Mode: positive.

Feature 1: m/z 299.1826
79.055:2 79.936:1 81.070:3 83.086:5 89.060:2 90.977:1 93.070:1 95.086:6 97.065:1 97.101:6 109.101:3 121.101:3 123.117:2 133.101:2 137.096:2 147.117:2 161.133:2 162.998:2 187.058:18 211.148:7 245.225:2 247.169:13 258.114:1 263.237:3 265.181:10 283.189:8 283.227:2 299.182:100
Low-mass fragments fit 161.133 C12H17+, 147.117 C11H15+, 133.101 C10H13+, 123.117 C9H15+, 121.101 C9H13+, 109.101 C8H13+, 97.101 C7H13+, 97.065 C6H9O+, 95.086 C7H11+, 93.070 C7H9+, 89.060 C4H9O2+, 83.086 C6H11+, 81.070 C6H9+, 79.055 C6H7+. No formula scored well. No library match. Retention time: 9.4 min.

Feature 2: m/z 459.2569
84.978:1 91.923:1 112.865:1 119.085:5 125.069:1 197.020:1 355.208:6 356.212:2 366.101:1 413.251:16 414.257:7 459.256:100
Neutral losses: CH2O2 to 413.251. Low-mass fragments fit 119.085 C9H11+. No formula scored well. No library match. Retention time: 9.5 min.

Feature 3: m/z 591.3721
89.060:2[C4H9O2+] 100.982:2 133.086:3[C6H13O3+] 139.941:2 252.877:2 450.757:2 487.328:3[C26H47O8+ (loss of C2H9NaO3)] 545.365:14[C27H54NaO9+ (loss of CH2O2)] 546.370:3 591.371:100[precursor]
Likely formula C28H56O11 ([M+Na]+, ion C28H56NaO11+). Another ion of the same compound would help confirm this. Estimated probability 0.88. Retention time: 9.6 min.

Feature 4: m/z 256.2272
81.070:33[C6H9+ (loss of C9H21NO2)] 83.086:21[C6H11+ (loss of C9H19NO2)] 93.070:12[C7H9+ (loss of C8H21NO2)] 95.086:55[C7H11+ (loss of C8H19NO2)] 97.065:8[C6H9O+ (loss of C9H21NO)] 97.101:26[C7H13+ (loss of C8H17NO2)] 105.070:9[C8H9+ (loss of C7H21NO2)] 107.085:8[C8H11+ (loss of C7H19NO2)] 109.101:21[C8H13+ (loss of C7H17NO2)] 111.117:12[C8H15+ (loss of C7H15NO2)] 119.086:17[C9H11+ (loss of C6H19NO2)] 121.101:17[C9H13+ (loss of C6H17NO2)] 123.080:11[C8H11O+ (loss of C7H19NO)] 123.117:11[C9H15+ (loss of C6H15NO2)] 133.101:20[C10H13+ (loss of C5H17NO2)] 135.117:11[C10H15+ (loss of C5H15NO2)] 137.133:15[C10H17+ (loss of C5H13NO2)] 139.112:7[C9H15O+ (loss of C6H15NO)] 147.117:15 161.133:64[C12H17+ (loss of C3H13NO2)] 171.117:13 179.143:33[C12H19O+ (loss of C3H11NO)] 189.127:21 203.179:20[C15H23+ (loss of 2 H2O + NH3)] 207.138:20 221.190:14[C15H25O+ (loss of H2O + NH3)] 243.159:100 256.228:7[precursor]
Ion formula probably C15H30NO2+. Estimated probability 0.87. Retention time: 9.6 min.

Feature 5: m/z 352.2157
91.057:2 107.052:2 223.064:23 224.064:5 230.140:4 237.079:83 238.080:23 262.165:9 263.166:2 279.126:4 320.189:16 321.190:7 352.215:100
Tentative formulas, best first: C16H34NO5S+ (62% of fragment height). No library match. Retention time: 9.4 min.

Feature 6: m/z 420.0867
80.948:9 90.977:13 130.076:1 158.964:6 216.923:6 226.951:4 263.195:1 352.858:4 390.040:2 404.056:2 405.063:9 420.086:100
Likely inorganic or metal-containing ion. Estimated probability 0.80. Retention time: 9.6 min.

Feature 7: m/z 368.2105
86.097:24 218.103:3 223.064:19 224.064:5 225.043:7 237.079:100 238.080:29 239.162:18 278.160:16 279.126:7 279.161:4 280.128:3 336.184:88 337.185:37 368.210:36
Neutral losses: CH4O to 336.184. Low-mass fragments fit 86.097 C5H12N+. No formula scored well. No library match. Retention time: 9.5 min.

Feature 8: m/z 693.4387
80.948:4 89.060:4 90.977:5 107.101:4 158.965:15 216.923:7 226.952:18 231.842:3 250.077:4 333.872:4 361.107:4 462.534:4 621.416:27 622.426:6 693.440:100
The ion is C33H66NaO13+. Another ion of the same compound would help confirm this. Retention time: 9.5 min.

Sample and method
MS platform: Q Exactive
Study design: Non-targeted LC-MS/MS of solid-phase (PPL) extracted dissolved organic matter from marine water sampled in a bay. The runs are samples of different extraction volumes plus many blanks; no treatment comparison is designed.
Sample metadata: run type: blank; method: positive mode
Project: Marine DOM Hawaii K-Bay Survey
Tags: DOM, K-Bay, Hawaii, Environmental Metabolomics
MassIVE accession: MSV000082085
